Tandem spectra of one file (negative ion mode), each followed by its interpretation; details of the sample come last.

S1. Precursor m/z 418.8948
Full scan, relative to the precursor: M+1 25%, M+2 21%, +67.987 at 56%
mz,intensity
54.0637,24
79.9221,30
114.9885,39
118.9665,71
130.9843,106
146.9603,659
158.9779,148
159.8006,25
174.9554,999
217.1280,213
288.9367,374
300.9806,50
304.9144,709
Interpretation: Reads as inorganic or metal-containing ion. Confidence 0.80. Observed at 12.0 min. Energy setting: 40.

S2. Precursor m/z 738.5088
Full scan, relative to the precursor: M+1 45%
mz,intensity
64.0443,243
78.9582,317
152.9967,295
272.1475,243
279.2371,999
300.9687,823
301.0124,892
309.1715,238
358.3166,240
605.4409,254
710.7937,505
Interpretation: Tentative composition C41H73NO8P-. Much of the strong signal is not assigned to this ion. Observed at 12.0 min. Energy setting: 40.

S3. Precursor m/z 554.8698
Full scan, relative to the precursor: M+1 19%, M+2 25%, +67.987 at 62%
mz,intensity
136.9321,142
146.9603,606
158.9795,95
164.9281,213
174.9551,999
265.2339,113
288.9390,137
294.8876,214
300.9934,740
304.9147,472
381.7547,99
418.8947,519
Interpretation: Reads as inorganic or metal-containing ion. Confidence 0.80. Observed at 12.0 min. Energy setting: 40.

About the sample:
Species: Triticum aestivum
Mass spectrometer: Thermo Q Exactive HF-X Orbitrap
Method: negative polarity, C18
Strain: Zhoumai 22
Extract: 80% methanol
Material: grain
Sample: chromatography: Reversed phase; Thermo Hypersil GOLD C18 (100 x 2.1mm, 1.9um); sample source: wheat grains
Dataset: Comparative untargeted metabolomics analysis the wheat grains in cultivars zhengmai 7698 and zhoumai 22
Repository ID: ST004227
